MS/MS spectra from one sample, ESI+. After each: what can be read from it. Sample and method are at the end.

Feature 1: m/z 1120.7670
# MINOR [5–25 %]
262.2536 [C18H32N+]	598.5944	634.6130 [C41H80NO3+]	778.6523 [C47H88NO7+]	940.7072 [C53H98NO12+]	958.7205 [C53H100NO13+]
# DOMINANT [> 60 %]
616.6023 [C41H78NO2+]	1102.7506	1120.7666 [C59H110NO18+ precursor]
Result: C59H110NO18+; most likely C59H109NO18 as [M+H]+. No structure assigned. Estimated probability 1.00. Eluted at 7.3 min.
Ranked candidates for C59H109NO18 [M+H]+: CCCCCCCCCC=CCCC=CC(O)C(COC1OC(CO)C(OC2OC(CO)C(OC3OC(CO)C(O)C(O)C3O)C(O)C2O)C(O)C1O)NC(=O)CCCCCCCCCCCCCCCCCCCCCC: 45%; CCCCCCCCCCCCCCCCCCCCCCCCCCCCCC=CCCC=CC(O)C(COC1OC(CO)C(OC2OC(CO)C(OC3OC(CO)C(O)C(O)C3O)C(O)C2O)C(O)C1O)NC(=O)CC: 8%; CCCCCCCCCCCCCCCCCCCCCCCCCCCCC=CCCC=CC(O)C(COC1OC(CO)C(OC2OC(CO)C(OC3OC(CO)C(O)C(O)C3O)C(O)C2O)C(O)C1O)NC(=O)CCC: 5%; other: 42%

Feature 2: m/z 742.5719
# TRACE [≤ 5 %]
287.2484	313.2644	337.3002	341.2991	365.3040 [C23H41O3+]	537.5480	579.5382	599.4940	707.5349 [C42H76O6P+]	724.5778	725.5059	740.2921
# MINOR [5–25 %]
184.0729	337.2762	406.3082	601.4939 [C35H70O5P+]	601.5221 [C39H69O4+]	627.5318	683.4951
# DOMINANT [> 60 %]
742.5751 [C42H81NO7P+ precursor]
Result: Likely the lipid PC O-34:3 (C42H80NO7P, [M+H]+). Estimated probability 0.73. Eluted at 7.7 min.

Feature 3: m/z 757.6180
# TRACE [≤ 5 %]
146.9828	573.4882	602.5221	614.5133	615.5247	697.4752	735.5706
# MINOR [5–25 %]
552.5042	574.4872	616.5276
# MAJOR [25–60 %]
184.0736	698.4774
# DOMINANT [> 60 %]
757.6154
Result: Tentatively the lipid SM 38:2;O2 (C43H85N2O6P, [M+H]+). Estimated probability 0.52. Eluted at 6.6 min.

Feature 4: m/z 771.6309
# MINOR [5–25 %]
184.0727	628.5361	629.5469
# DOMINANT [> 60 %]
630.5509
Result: Tentatively the lipid SM 39:2;O2 (C44H87N2O6P, [M+H]+). Estimated probability 0.65. Eluted at 7.1 min.

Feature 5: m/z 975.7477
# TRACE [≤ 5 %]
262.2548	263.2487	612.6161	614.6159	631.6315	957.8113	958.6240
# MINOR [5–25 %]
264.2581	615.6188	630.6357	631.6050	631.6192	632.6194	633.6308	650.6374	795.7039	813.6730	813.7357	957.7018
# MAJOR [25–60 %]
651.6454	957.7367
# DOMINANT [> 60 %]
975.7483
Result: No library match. No formula scored well. Precursor loses H2O to 957.7367, C12H20O10 to 651.6454. Eluted at 7.8 min.

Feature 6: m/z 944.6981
# MINOR [5–25 %]
262.2532 [C18H32N+]	584.5760 [C40H74NO+]	620.5969 [C40H78NO3+]	782.6495 [C46H88NO8+]
# MAJOR [25–60 %]
764.6348
# DOMINANT [> 60 %]
602.5866 [C40H76NO2+]	926.6934 [C52H96NO12+]	944.7021 [C52H98NO13+ precursor]
Result: Tentatively the lipid Hex2Cer 40:2;O2 (C52H97NO13, [M+H]+). Estimated probability 0.61. Eluted at 7.2 min.

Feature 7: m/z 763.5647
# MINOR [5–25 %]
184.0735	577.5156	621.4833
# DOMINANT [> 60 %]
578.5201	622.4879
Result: Ion formula probably C40H80N2O9P+. Eluted at 5.6 min.

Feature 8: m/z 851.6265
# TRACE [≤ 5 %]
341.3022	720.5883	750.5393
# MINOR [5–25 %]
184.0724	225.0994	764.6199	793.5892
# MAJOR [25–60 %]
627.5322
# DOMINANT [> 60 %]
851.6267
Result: Ion formula probably C48H88N2O8P+. This ion alone may not settle the call. Eluted at 7.1 min.

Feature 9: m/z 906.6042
# TRACE [≤ 5 %]
184.0727	806.5699
# MINOR [5–25 %]
889.5750 [C47H86O13P+]
# MAJOR [25–60 %]
906.5988 [C47H89NO13P+ precursor]
# DOMINANT [> 60 %]
629.5486 [C41H73O4+]
Result: C47H89NO13P+; most likely C47H85O13P as [M+NH4]+. No structure assigned. Estimated probability 0.89. Eluted at 6.0 min.

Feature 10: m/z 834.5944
# TRACE [≤ 5 %]
600.5019 [C38H66NO4+]	749.5434 [C44H78O7P+]
# MINOR [5–25 %]
184.0736
# DOMINANT [> 60 %]
834.5994 [C48H85NO8P+ precursor]
Result: C48H85NO8P+; most likely C48H84NO8P as [M+H]+. No structure assigned. Estimated probability 0.82. Eluted at 8.8 min.

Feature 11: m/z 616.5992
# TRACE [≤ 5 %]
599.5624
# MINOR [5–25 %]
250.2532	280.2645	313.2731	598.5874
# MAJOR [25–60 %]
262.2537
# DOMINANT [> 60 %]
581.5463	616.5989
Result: Ion formula C41H78NO2+; adduct and structure open. Eluted at 8.3 min.

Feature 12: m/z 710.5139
# TRACE [≤ 5 %]
133.1028	203.1803 [C15H23+]	252.2750	269.2245	347.2592 [C22H35O3+]	364.2565	692.5024 [C40H71NO6P+]	692.5242
# MINOR [5–25 %]
350.2435 [C17H37NO4P+]	569.4988
# MAJOR [25–60 %]
361.2733 [C23H37O3+]
# DOMINANT [> 60 %]
710.5067 [C40H73NO7P+ precursor]
Result: Ion formula probably C40H73NO7P+. Eluted at 6.4 min.

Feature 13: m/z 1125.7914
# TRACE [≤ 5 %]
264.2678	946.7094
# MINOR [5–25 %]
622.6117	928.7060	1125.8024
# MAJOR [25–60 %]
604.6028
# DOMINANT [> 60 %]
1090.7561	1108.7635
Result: Ion formula C58H113N2O18+; adduct and structure open. Eluted at 7.5 min.

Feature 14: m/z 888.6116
# MINOR [5–25 %]
341.3047 [C21H41O3+]	342.3080	627.5320	830.5653 [C48H81NO8P+]
# DOMINANT [> 60 %]
628.5352
Result: Ion formula probably C51H87NO9P+. This ion alone may not settle the call. Estimated probability 0.54. Eluted at 5.7 min.

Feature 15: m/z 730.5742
# TRACE [≤ 5 %]
589.5171 [C38H69O4+]
# MINOR [5–25 %]
184.0737	575.5020 [C37H67O4+]
# DOMINANT [> 60 %]
730.5693 [C41H81NO7P+ precursor]
Result: Ion formula probably C41H81NO7P+. Estimated probability 0.84. Eluted at 6.4 min.

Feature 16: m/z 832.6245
# TRACE [≤ 5 %]
185.0782	774.6290
# MINOR [5–25 %]
124.9972	198.0858	385.2707 [C18H42O6P+]	448.3461	647.5783	649.5301	691.5906	814.6856	815.6657	815.7196	823.5450	827.6679	827.7060	829.9855
# DOMINANT [> 60 %]
184.0737
Result: Ion formula C49H87NO7P+; adduct and structure open. A better scan would help confirm this. Estimated probability 0.93. Eluted at 8.3 min.

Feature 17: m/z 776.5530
# TRACE [≤ 5 %]
604.5309 [C38H70NO4+]
# MINOR [5–25 %]
184.0727	591.5327 [C38H71O4+]
# MAJOR [25–60 %]
635.4995
# DOMINANT [> 60 %]
776.5549 [C45H79NO7P+ precursor]
Result: Ion formula probably C45H79NO7P+. Estimated probability 0.63. Eluted at 6.0 min.

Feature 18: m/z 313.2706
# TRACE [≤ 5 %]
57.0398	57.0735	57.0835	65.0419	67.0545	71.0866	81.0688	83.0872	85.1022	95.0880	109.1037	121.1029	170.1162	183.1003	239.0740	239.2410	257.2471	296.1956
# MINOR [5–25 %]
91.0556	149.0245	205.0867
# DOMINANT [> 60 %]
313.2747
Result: Ion formula C19H37O3+; adduct and structure open. Possibly formed in the source. Eluted at 7.9 min.

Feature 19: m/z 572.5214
# TRACE [≤ 5 %]
555.4955 [C34H67O5+]
# MINOR [5–25 %]
299.2586 [C18H35O3+]	313.2758 [C19H37O3+]	572.5176
# DOMINANT [> 60 %]
537.4870 [C34H65O4+]
Result: Ion formula probably C34H70NO5+. Eluted at 7.6 min.

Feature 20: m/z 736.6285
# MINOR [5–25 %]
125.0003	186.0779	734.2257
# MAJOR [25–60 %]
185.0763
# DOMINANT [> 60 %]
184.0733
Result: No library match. Candidate ion formulas, none certain: C40H87N3O6P+, score 0.11. Eluted at 6.7 min.

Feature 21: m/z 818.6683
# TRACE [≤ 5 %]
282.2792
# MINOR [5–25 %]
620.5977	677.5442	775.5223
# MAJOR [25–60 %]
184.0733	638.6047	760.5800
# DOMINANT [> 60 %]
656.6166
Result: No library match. No formula scored well. Precursor loses C6H10O5 to 656.6166, C6H12O6 to 638.6047. Eluted at 7.5 min.

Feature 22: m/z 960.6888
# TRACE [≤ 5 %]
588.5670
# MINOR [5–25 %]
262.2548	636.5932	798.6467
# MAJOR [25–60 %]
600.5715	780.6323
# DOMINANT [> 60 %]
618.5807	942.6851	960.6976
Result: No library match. No formula scored well. Precursor loses H2O to 942.6851, C6H12O6 to 780.6323. Eluted at 7.0 min.

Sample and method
Species: Mus musculus
Run details: health: control; genotype: db/m; material: kidney; enos background: +/+
Data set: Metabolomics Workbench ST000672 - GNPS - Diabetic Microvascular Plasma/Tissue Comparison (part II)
